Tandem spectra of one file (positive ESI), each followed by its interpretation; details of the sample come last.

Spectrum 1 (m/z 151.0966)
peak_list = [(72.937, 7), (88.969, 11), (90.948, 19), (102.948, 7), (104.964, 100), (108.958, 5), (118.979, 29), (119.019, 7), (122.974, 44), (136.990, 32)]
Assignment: Ion C6H15O4+, likely [M+H]+ of C6H14O4; structure open. Much of the strong signal is not assigned to this ion. RT 13.3 min.

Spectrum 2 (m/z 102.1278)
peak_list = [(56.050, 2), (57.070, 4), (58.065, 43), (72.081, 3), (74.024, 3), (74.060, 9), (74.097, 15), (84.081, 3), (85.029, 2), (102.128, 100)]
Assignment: [M+H]+ of C6H15N; best candidate, uncertain: Triethylamine, CCN(CC)CC. Class: Organonitrogen compounds. RT 13.3 min.
Structure candidates for C6H15N [M+H]+, most likely first: Triethylamine, CCN(CC)CC: 54%; none of these: 46%
Peaks: 102.128 C6H16N+ (precursor); 74.097 C4H12N+ (C2H4 lost); 72.081 C4H10N+ (C2H6 lost); 58.065 C3H8N+ (C3H8 lost); 57.070 C4H9+ (C2H7N lost)

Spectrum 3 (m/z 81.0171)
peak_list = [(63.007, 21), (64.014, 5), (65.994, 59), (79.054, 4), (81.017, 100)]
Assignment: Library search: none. No confident formula. Losses from the precursor: H2O to 63.007. RT 13.3 min.

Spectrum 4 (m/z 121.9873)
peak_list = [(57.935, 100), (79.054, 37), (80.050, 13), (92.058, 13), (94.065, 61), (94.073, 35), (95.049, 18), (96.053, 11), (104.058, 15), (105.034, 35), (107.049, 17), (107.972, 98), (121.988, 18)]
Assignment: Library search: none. No confident formula. RT 13.3 min.

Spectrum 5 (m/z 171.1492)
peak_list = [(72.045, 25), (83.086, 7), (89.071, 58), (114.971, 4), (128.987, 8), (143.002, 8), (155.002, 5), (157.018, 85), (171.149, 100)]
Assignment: Ion formula probably C9H19N2O+. RT 13.3 min.

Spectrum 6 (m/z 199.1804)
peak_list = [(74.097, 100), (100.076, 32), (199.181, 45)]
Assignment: [M+H]+ of C11H22N2O; a weak lead is 3-cyclohexyl-1,1-diethylurea, CCN(CC)C(=O)NC1CCCCC1 or something close to it. Class: Organic carbonic acids and derivatives. RT 13.3 min.
Structure candidates for C11H22N2O [M+H]+, most likely first: 3-cyclohexyl-1,1-diethylurea, CCN(CC)C(=O)NC1CCCCC1: 28%; none of these: 72%
Peaks: 199.181 C11H23N2O+ (precursor); 100.076 C5H10NO+ (C6H13N lost); 74.097 C4H12N+

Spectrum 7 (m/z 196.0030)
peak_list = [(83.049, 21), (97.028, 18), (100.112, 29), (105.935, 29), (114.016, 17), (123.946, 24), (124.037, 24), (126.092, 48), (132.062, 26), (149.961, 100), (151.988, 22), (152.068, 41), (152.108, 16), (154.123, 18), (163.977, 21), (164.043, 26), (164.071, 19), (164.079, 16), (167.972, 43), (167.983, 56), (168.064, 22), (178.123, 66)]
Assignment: Reads as iron adduct ion (FeC4H12O5+). RT 13.4 min.

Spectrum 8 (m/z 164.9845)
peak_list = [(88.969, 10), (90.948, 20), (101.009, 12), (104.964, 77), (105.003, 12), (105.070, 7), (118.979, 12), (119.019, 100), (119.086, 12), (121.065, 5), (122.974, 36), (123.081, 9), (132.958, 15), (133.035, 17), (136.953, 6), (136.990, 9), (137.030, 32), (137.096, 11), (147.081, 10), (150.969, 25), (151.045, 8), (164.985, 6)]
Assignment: Reads as iron adduct ion (FeC3H9O4+). A better scan would help confirm this. RT 13.4 min.

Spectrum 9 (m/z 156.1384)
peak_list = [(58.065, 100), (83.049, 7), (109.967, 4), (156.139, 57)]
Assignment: [M+H]+ of C9H17NO; a weak lead is Triacetonamine, CC1(C)CC(=O)CC(C)(C)N1 or something close to it. Class: Piperidines. RT 13.4 min.
Structure candidates for C9H17NO [M+H]+, most likely first: Triacetonamine, CC1(C)CC(=O)CC(C)(C)N1: 44%; none of these: 56%
Peaks: 156.139 C9H18NO+ (precursor); 83.049 C5H7O+ (C4H11N lost); 58.065 C3H8N+ (C6H10O lost)

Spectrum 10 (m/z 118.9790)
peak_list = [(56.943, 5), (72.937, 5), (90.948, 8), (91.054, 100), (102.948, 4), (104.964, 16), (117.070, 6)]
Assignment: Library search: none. No confident formula. RT 13.4 min.

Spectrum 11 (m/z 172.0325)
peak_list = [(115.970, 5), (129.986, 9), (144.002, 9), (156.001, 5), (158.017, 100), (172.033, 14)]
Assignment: Reads as metal adduct ion. RT 13.5 min.

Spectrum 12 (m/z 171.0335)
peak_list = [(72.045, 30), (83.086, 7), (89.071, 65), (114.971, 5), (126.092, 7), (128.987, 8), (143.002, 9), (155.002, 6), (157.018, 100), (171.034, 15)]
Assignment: Reads as calcium adduct ion (CaC7H10NNa+). RT 13.5 min.

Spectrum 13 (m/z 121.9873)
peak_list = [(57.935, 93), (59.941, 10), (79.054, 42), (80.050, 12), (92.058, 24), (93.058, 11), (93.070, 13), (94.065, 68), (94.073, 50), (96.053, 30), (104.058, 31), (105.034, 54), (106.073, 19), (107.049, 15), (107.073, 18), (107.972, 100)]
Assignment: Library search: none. No confident formula. RT 13.5 min.

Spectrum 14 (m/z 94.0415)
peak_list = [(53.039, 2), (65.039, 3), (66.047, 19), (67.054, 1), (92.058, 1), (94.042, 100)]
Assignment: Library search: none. No confident formula. Losses from the precursor: CO to 66.047. Low-mass fragments fit 65.039 C5H5+, 53.039 C4H5+. RT 13.5 min.

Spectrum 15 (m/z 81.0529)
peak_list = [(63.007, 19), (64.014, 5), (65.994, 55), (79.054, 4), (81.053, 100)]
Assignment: Ion formula probably C5H6N+. The selected precursor is its M+1 isotope peak. RT 13.5 min.

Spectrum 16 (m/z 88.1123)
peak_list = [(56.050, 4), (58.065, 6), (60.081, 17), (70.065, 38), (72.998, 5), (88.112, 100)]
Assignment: Ion C5H14N+, likely [M+H]+ of C5H13N; structure open. RT 13.5 min.

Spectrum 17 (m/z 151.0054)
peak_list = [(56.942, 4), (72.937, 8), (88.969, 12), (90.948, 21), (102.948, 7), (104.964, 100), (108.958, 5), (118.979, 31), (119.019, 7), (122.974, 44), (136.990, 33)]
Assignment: Reads as inorganic or metal-containing ion. RT 13.5 min.

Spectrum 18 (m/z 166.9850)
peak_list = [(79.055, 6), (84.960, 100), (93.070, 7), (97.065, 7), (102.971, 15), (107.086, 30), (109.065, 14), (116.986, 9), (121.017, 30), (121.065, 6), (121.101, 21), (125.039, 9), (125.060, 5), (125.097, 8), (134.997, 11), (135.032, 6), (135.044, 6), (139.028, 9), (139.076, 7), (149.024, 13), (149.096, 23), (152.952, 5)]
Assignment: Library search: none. No confident formula. RT 13.5 min.

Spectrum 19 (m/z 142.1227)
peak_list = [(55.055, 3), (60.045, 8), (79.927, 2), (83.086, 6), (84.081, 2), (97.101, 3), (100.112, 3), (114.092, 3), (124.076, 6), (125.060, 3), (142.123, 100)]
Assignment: [M+H]+ of C8H15NO; best candidate, uncertain: N-Cyclohexylacetamide, CC(=O)NC1CCCCC1. RT 13.5 min.
Structure candidates for C8H15NO [M+H]+, most likely first: N-Cyclohexylacetamide, CC(=O)NC1CCCCC1: 63%; none of these: 37%
Peaks: 142.123 C8H16NO+ (precursor); 114.092 C6H12NO+ (C2H4 lost); 100.112 C6H14N+ (C2H2O lost); 97.101 C7H13+ (CH3NO lost); 84.081 C5H10N+ (C3H6O lost); 83.086 C6H11+ (C2H5NO lost); 60.045 C2H6NO+ (C6H10 lost); 55.055 C4H7+ (C4H9NO lost)

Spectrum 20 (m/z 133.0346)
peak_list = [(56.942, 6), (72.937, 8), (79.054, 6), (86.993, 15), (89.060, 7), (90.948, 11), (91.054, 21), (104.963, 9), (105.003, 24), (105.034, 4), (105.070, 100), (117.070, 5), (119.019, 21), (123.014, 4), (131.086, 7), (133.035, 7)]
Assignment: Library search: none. No confident formula. Losses from the precursor: C2H4 to 105.003, C2H6O to 86.993. RT 13.6 min.

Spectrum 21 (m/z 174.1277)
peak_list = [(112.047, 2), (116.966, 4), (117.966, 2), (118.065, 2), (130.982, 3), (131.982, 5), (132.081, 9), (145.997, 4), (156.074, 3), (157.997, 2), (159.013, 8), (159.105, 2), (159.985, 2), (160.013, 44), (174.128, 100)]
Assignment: Ion formula C12H16N+; adduct and structure open. A better scan would help confirm this. RT 13.6 min.

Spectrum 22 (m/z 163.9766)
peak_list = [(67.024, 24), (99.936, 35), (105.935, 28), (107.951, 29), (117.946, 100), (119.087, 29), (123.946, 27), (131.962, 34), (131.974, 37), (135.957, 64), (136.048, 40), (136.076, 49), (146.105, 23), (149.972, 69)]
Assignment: Reads as inorganic or metal-containing ion. RT 13.6 min.

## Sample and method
Acquired on: Q Exactive HF
Preparation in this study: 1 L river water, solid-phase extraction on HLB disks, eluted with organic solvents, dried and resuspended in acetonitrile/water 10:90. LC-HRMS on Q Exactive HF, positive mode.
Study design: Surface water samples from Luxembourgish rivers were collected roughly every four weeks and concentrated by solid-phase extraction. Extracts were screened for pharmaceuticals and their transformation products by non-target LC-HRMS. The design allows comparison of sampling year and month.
Setting: river, Luxembourg monitoring
Extract: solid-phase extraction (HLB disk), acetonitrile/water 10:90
Material: river surface water
Method: LC-HRMS Q Exactive HF, positive mode
Dataset: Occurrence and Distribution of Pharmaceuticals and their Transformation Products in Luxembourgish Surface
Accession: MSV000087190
